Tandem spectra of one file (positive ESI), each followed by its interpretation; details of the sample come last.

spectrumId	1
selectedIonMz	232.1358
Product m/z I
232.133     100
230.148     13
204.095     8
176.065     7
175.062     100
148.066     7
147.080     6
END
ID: Likely calcium adduct ion: CaC13H22N+. Estimated probability 0.52. tR 3.6 min.

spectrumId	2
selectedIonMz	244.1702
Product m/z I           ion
244.169     100         C16H22NO+ precursor
242.156     15
198.095     3
189.068     5
186.083     8
184.076     4
175.066     3
173.083     6
172.078     17
160.068     8
159.069     55
158.056     5
146.057     4
145.058     5
144.061     5
137.072     4
129.059     5
118.067     4           C8H8N+ (loss of C8H14O)
END
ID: Likely formula C16H21NO ([M+H]+, ion C16H22NO+). This scan alone may not settle the call. Estimated probability 0.84. tR 3.6 min.
Structure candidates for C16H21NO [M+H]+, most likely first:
  HHQ, CCCCCCCc1cc(=O)c2ccccc2[nH]1, p=0.17
  2-(5-methylhexyl)-1H-quinolin-4-one, CC(C)CCCCc1cc(=O)c2ccccc2[nH]1, p=0.04
  not listed, p=0.79

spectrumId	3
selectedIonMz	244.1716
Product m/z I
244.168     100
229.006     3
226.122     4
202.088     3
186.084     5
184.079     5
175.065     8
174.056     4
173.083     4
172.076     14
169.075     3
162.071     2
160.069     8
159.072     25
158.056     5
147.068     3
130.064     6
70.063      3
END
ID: Likely formula C16H21NO ([M+H]+, ion C16H22NO+). tR 3.6 min.

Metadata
Species: Pseudomonas aeruginosa
Instrument: microTOF LC
Genotype: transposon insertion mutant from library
Strain: PA14
Extract: ethyl acetate/methanol
Title: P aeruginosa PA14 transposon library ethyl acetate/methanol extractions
Tags: proteomics
